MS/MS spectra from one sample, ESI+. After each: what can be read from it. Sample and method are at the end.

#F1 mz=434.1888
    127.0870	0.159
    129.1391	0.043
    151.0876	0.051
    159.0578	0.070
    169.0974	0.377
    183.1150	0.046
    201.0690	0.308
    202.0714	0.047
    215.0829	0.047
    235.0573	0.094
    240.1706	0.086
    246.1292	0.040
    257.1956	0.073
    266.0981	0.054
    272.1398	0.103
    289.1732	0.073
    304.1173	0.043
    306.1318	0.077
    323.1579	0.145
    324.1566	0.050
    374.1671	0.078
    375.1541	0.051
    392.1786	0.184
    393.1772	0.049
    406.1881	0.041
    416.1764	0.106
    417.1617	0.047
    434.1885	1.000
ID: Likely formula C17H31N5O4S2 ([M+H]+, ion C17H32N5O4S2+). Confidence 0.84. Elutes at 0.4 min.
Peak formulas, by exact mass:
  127.0870 C6H11N2O+
  129.1391 C7H17N2+
  151.0876 C8H11N2O+
  159.0578 C6H11N2OS+
  169.0974 C8H13N2O2+
  215.0829 C7H13N5OS+•
  240.1706 C12H22N3O2+ (C5H10N2O2S2 lost)
  266.0981 C14H18O3S+•
  272.1398 C15H18N3O2+ (C2H14N2O2S2 lost)
  323.1579 C12H27N4O2S2+ (C5H5NO2 lost)
  324.1566 C16H26N3S2+ (CH6N2O4 lost)
  374.1671 C15H28N5O2S2+ (C2H4O2 lost)
  392.1786 C15H30N5O3S2+ (C2H2O lost)
  417.1617 C17H29N4O4S2+ (NH3 lost)
  434.1885 C17H32N5O4S2+ (precursor)

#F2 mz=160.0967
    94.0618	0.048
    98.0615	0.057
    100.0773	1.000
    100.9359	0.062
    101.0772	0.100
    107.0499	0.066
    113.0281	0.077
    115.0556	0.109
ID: Composition C7H14NO3+; not identified further. This scan alone may not settle the call. Some main peaks are unassigned, so the spectrum may be mixed. Elutes at 0.5 min.

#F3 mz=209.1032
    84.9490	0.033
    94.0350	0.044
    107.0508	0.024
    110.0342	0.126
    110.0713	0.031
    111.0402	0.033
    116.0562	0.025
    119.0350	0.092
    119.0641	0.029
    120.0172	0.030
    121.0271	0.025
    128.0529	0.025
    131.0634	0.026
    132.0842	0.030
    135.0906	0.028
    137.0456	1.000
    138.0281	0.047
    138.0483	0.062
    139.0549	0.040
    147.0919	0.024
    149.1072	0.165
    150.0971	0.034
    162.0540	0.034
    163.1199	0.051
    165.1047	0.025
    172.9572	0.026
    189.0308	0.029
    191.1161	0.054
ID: Likely formula C9H12N4O2 ([M+H]+, ion C9H13N4O2+). This scan alone may not settle the call. Confidence 0.87. Elutes at 0.6 min.
Peak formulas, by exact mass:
  110.0342 C4H4N3O+ (C5H9NO lost)
  119.0350 C5H3N4+ (C4H10O2 lost)
  137.0456 C5H5N4O+ (C4H8O lost)

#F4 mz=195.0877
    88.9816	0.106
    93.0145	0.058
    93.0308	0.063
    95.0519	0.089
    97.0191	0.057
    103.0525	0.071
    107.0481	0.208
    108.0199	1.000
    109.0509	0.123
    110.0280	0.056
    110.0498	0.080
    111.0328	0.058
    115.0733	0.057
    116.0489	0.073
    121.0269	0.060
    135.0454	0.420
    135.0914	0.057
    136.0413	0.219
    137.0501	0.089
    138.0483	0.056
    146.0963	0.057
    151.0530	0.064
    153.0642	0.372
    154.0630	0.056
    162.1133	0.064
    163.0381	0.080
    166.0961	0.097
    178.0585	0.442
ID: Likely formula C8H10N4O2 ([M+H]+, ion C8H11N4O2+). Elutes at 0.7 min.

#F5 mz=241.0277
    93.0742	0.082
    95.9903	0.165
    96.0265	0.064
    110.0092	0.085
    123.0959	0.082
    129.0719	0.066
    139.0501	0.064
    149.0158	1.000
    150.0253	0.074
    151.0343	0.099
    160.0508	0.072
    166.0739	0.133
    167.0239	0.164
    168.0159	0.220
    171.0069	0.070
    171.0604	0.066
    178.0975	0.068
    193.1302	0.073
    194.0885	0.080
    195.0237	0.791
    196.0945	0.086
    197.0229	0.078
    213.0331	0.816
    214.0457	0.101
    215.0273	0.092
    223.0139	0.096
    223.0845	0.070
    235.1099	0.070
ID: Tentative composition C9H9N2O4S+. This scan alone may not settle the call. Confidence 0.74. Elutes at 0.7 min.
Peak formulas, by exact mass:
  95.9903 C4H2NS+ (C5H7NO4 lost)
  139.0501 C6H7N2O2+ (C3H2O2S lost)
  149.0158 C7H5N2S+ (C2H4O4 lost)
  168.0159 C6H4N2O4+•
  213.0331 C8H9N2O3S+ (CO lost)

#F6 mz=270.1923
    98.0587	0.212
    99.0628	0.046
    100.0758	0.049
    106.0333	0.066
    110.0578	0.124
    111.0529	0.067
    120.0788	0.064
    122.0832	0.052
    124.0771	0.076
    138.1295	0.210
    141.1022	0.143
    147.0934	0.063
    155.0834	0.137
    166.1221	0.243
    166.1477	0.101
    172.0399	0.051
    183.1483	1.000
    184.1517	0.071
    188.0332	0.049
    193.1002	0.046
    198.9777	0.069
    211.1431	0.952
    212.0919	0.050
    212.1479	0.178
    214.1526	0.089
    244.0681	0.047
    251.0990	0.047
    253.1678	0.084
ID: Likely formula C12H23N5O2 ([M+H]+, ion C12H24N5O2+). This scan alone may not settle the call. Confidence 0.71. Elutes at 0.8 min.
Candidates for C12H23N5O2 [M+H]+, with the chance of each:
  0.25 cyclo(L-Leu-Arg), CC(C)CC1NC(=O)C(CCCNC(=N)N)NC1=O
  0.03 CCC(C)C1NC(=O)C(CCCNC(=N)N)NC1=O (in silico)
  0.72 none of these
Peak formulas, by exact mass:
  100.0758 C5H10NO+ (C7H14N4O lost)
  110.0578 C4H6N4+•
  141.1022 C7H13N2O+ (C5H11N3O lost)
  166.1221 C10H16NO+ (C2H8N4O lost)
  183.1483 C10H19N2O+ (C2H5N3O lost)
  211.1431 C9H17N5O+•

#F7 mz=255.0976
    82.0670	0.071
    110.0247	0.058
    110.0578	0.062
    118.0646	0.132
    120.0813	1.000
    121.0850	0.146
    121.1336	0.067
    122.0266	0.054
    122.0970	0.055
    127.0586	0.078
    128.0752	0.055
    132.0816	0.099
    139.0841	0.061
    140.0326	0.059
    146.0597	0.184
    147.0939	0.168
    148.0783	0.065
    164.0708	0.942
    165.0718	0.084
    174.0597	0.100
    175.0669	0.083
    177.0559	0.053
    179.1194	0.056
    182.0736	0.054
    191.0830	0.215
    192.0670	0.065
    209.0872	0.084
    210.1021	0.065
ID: Tentative composition C11H15N2O5+. Another ion of the same compound would help confirm this. Confidence 0.78. Elutes at 0.9 min.
Peak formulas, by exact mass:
  118.0646 C8H8N+ (C3H7NO5 lost)
  120.0813 C8H10N+ (C3H5NO5 lost)
  122.0970 C8H12N+ (C3H3NO5 lost)
  132.0816 C9H10N+ (C2H5NO5 lost)
  146.0597 C9H8NO+ (C2H7NO4 lost)
  164.0708 C9H10NO2+ (C2H5NO3 lost)

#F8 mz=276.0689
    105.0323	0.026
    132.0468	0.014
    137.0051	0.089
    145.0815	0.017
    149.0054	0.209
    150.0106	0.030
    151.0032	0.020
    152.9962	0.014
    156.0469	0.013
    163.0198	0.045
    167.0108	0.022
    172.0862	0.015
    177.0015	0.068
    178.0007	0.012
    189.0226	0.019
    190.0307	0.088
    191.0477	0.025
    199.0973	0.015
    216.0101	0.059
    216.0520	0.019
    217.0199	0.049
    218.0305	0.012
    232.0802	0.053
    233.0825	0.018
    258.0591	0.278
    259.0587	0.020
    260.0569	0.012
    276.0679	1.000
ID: Mass differences fit H2O to 258.0591, CO2 to 232.0802. Tentative formulas, best first: C14H14NO3S+ 0.66. If right, neutral C14H13NO3S, [M+H]+. If C14H14NO3S+: peaks explained: 258.0591 C14H12NO2S+, 177.0015 C9H5O2S+, 156.0469 C7H10NOS+, 149.0054 C8H5OS+, 137.0051 C7H5OS+. Elutes at 1.0 min.

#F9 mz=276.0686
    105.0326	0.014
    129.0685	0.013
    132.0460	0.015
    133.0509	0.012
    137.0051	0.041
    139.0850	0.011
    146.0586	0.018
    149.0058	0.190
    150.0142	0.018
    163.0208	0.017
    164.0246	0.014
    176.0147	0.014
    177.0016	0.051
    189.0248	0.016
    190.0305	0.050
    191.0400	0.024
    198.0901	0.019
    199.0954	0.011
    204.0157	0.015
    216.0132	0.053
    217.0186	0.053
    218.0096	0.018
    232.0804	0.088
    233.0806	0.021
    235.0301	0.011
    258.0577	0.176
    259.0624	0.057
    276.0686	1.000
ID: Mass differences fit H2O to 258.0577. Low-mass fragments fit 133.0509 C6H5N4+. Elutes at 1.1 min.

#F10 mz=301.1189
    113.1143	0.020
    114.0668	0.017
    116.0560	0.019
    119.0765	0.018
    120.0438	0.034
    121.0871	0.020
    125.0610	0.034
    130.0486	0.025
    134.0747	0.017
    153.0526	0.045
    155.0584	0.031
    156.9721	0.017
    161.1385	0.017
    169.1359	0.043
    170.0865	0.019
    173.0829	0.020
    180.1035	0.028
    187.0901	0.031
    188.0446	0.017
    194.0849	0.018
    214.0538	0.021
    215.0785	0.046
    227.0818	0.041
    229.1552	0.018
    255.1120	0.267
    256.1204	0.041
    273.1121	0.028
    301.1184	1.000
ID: Tentative composition C16H17N2O4+. This scan alone may not settle the call. Confidence 0.72. Elutes at 1.2 min.
Peak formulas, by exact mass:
  120.0438 C7H6NO+ (C9H11NO3 lost)
  155.0584 C7H9NO3+•
  227.0818 C13H11N2O2+ (C3H6O2 lost)
  255.1120 C15H15N2O2+ (CH2O2 lost)
  256.1204 C15H16N2O2+•
  301.1184 C16H17N2O4+ (precursor)

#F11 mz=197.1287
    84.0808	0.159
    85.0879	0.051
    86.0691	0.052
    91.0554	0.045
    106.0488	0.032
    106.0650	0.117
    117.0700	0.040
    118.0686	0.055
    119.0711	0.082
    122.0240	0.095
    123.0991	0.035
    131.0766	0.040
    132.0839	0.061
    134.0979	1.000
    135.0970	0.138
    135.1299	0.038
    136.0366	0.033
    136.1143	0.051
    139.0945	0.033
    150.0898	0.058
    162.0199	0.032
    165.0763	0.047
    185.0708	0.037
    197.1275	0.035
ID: Composition C10H17N2O2+; not identified further. This scan alone may not settle the call. Elutes at 1.2 min.

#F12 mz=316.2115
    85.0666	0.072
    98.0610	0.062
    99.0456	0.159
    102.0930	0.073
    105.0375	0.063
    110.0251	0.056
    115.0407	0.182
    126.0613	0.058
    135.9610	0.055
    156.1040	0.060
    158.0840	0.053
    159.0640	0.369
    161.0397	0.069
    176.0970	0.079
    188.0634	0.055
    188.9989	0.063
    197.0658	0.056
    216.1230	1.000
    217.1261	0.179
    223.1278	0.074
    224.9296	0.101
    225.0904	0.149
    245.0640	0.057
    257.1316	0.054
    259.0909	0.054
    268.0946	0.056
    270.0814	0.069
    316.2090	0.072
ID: Tentative composition C16H30NO5+. Confidence 0.90. Elutes at 1.2 min.
Candidates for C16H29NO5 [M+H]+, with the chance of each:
  0.15 COC(=O)CCC(=O)OCCN1C(C)(C)CC(O)CC1(C)C
  0.05 C=C(CC(=O)OC)OOCCN1C(C)(C)CC(O)CC1(C)C
  0.80 none of these
Peak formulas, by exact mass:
  98.0610 C5H8NO+
  115.0407 C8H5N+•
  216.1230 C10H18NO4+ (C6H12O lost)
  316.2090 C16H30NO5+ (precursor)

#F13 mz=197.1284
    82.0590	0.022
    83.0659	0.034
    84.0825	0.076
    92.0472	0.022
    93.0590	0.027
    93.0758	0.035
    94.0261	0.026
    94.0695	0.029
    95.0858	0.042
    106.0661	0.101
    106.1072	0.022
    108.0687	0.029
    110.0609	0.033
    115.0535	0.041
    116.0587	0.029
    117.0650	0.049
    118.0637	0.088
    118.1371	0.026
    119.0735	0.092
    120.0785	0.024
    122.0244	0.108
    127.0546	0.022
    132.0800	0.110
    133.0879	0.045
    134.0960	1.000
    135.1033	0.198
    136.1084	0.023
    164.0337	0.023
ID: Tentative composition C10H17N2O2+. Confidence 0.89. Elutes at 1.3 min.
Peak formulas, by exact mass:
  95.0858 C7H11+ (C3H6N2O2 lost)
  106.0661 C7H8N+ (C3H9NO2 lost)
  115.0535 C9H7+ (CH10N2O2 lost)
  117.0650 C4H9N2O2+ (C6H8 lost)
  132.0800 C9H10N+ (CH7NO2 lost)
  134.0960 C9H12N+ (CH5NO2 lost)
  135.1033 C9H13N+•

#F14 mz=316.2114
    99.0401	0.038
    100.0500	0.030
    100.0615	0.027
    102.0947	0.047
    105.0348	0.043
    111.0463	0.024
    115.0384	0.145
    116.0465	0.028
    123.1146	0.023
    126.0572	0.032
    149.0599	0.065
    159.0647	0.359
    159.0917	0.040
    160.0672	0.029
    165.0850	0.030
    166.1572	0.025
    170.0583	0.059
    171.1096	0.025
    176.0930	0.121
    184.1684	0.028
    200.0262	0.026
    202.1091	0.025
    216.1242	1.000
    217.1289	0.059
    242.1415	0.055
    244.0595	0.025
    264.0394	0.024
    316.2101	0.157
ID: Tentative composition C16H30NO5+. This scan alone may not settle the call. Elutes at 1.4 min.

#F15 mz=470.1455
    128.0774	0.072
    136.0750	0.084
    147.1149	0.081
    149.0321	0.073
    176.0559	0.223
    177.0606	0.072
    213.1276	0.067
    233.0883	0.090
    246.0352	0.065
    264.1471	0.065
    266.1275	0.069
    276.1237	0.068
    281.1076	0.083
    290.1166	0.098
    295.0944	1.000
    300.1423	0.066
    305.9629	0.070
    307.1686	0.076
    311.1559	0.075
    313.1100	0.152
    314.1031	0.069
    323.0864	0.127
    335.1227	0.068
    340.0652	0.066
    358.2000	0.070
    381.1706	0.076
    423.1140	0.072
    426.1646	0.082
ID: Tentative composition C25H20N5O5+. Likely class: Carboxylic acids and derivatives. Confidence 0.70. Elutes at 1.6 min.
Candidates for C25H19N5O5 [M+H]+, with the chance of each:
  0.16 C#Cc1cccc(Nc2nc3cc(C(=O)NC(CCC(=O)O)C(=O)O)ccc3c3cncnc23)c1 (in silico)
  0.84 none of these
Peak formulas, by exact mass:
  136.0750 C8H10NO+
  281.1076 C20H13N2+ (C5H7N3O5 lost)
  295.0944 C16H13N3O3+•
  313.1100 C21H15NO2+•

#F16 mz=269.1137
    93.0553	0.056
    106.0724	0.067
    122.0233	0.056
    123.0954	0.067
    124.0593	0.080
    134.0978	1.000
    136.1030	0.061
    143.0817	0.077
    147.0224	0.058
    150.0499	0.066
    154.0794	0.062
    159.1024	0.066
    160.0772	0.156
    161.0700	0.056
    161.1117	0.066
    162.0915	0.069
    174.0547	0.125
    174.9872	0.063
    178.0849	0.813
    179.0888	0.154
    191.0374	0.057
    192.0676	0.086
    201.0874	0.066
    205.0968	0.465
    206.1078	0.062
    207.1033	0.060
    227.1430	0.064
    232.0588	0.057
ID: Composition C12H17N2O5+; not identified further. This scan alone may not settle the call. Elutes at 1.6 min.

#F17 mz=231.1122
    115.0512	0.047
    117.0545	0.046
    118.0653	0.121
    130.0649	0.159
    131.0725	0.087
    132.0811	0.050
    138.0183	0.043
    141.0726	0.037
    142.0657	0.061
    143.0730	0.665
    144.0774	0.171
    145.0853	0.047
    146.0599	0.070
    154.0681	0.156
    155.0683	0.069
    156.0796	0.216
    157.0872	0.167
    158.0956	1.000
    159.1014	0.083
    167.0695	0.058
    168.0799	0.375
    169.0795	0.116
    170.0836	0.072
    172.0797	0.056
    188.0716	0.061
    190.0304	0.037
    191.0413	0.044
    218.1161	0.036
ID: [M+H]+ of C13H14N2O2, probably Tetrahydroharman-3-carboxylic acid, CC1NC(C(=O)O)Cc2c1[nH]c1ccccc21. This scan alone may not settle the call. Confidence 0.79. Elutes at 1.7 min.
Candidates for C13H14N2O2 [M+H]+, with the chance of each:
  0.79 Tetrahydroharman-3-carboxylic acid, CC1NC(C(=O)O)Cc2c1[nH]c1ccccc21
  0.21 none of these
Peak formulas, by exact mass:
  118.0653 C8H8N+ (C5H7NO2 lost)
  130.0649 C9H8N+ indolylmethyl (quinolinium)
  132.0811 C9H10N+ (C4H5NO2 lost)
  142.0657 C10H8N+ (C3H7NO2 lost)
  143.0730 C10H9N+•
  146.0599 C9H8NO+ (C4H7NO lost)
  158.0956 C11H12N+ (C2H3NO2 lost)
  168.0799 C12H10N+ (CH5NO2 lost)

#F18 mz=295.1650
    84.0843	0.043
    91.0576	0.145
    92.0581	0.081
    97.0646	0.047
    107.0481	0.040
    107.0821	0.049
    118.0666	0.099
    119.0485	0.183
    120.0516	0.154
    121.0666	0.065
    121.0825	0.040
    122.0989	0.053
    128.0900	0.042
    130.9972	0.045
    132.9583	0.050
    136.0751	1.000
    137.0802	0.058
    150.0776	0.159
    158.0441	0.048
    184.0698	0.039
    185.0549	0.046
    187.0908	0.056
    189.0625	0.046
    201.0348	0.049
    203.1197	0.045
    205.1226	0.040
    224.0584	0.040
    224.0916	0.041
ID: Likely formula C15H22N2O4 ([M+H]+, ion C15H23N2O4+). This scan alone may not settle the call. Confidence 0.84. Elutes at 1.8 min.
Peak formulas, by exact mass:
  97.0646 C6H9O+ (C9H14N2O3 lost)
  107.0821 C3H11N2O2+ (C12H12O2 lost)
  119.0485 C8H7O+ (C7H16N2O3 lost)
  136.0751 C8H10NO+ (C7H13NO3 lost)
  158.0441 C6H8NO4+ (C9H15N lost)
  185.0549 C7H9N2O4+ (C8H14 lost)
  205.1226 C13H17O2+ (C2H6N2O2 lost)
  224.0916 C11H14NO4+ (C4H9N lost)

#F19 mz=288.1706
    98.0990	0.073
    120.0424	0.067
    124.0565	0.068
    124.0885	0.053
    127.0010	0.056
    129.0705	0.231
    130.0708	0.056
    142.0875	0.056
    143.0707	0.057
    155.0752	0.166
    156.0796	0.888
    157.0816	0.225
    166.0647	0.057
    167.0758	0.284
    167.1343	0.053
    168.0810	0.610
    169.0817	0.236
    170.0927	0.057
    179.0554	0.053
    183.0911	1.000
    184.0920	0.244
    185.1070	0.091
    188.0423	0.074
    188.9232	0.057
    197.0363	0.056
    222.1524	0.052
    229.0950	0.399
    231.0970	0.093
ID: Tentative composition C16H22N3O2+. This scan alone may not settle the call. Elutes at 2.0 min.

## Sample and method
Sample origin: Mus musculus
MS platform: impact
Sample metadata: material: caecum tissue; extract: methanol-water (1:1); method: C18 RP-UHPLC, Bruker Maxis Impact, positive ESI; health: healthy
Title: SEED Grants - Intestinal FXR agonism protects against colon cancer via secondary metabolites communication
